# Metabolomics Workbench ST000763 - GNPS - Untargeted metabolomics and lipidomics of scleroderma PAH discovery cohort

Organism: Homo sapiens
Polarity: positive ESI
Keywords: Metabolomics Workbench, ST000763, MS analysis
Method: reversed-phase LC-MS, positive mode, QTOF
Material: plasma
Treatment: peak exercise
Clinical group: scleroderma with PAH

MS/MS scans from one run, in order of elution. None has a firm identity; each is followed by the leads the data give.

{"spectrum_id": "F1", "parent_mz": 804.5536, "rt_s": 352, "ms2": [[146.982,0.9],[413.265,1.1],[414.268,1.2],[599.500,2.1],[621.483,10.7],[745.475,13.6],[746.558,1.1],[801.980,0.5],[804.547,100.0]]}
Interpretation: Likely formula C44H80NO8P ([M+Na]+, ion C44H80NNaO8P+). Class: Glycerophospholipids. (p = 0.73).
Peak assignments: 804.547 C44H80NNaO8P+ precursor; 745.475 C41H71NaO8P+; 599.500 C37H68NaO4+; 146.982 C2H5NaO4P+

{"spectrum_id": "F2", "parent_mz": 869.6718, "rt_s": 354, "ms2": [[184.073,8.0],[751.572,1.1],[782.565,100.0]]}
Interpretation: Tentative composition C49H94N2O8P+. A better scan would help confirm this.

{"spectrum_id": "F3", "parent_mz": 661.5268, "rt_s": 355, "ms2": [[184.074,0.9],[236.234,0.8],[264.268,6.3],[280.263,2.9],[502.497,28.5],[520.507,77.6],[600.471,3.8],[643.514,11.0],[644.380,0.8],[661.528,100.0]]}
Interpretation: Likely the lipid PE-Cer 34:1;O2 (C36H73N2O6P, [M+H]+). (p = 0.73).
Peak assignments: 661.528 C36H74N2O6P+ precursor; 520.507 C34H66NO2+; 502.497 C34H64NO+; 264.268 C18H34N+

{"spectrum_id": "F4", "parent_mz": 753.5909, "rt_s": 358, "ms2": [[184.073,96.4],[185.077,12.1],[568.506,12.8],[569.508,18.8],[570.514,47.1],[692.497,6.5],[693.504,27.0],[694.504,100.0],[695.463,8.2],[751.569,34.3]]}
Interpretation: Tentative composition C43H82N2O6P+.

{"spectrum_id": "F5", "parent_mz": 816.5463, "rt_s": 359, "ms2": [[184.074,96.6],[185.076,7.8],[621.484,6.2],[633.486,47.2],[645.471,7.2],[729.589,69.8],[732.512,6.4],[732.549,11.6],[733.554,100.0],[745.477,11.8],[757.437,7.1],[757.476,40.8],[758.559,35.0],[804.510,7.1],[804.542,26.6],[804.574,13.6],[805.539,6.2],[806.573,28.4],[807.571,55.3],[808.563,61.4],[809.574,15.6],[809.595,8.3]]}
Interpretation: Tentative composition C45H80NNaO8P+. A better scan would help confirm this.

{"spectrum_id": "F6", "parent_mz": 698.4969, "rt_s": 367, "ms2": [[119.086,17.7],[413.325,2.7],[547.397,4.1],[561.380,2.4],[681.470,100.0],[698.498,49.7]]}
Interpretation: Tentative composition C42H68NO7+. (p = 0.58).
Peak assignments: 698.498 C42H68NO7+ precursor; 681.470 C42H65O7+; 547.397 C33H55O6+; 119.086 C9H11+
Structure candidates for C42H64O7 [M+NH4]+, most likely first: CCCCCCCCCCCCCCCCCC(=O)OCC(O)C1OC(c2ccc(C)c(C)c2)OC2COC(c3ccc(C)c(C)c3)OC21 (14%); not listed (86%)

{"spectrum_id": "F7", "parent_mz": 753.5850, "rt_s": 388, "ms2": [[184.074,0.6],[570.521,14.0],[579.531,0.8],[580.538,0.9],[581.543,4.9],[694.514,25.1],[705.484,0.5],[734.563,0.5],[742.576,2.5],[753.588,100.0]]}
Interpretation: Likely formula C41H83N2O6P ([M+Na]+, ion C41H83N2NaO6P+). Class: Sphingolipids. (p = 0.84).
Peak assignments: 753.588 C41H83N2NaO6P+ precursor; 694.514 C38H74NNaO6P+; 570.521 C36H69NNaO2+

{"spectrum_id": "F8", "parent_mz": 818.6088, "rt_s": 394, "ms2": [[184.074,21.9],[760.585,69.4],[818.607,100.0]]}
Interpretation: Tentative composition C48H85NO7P+. A better scan would help confirm this.
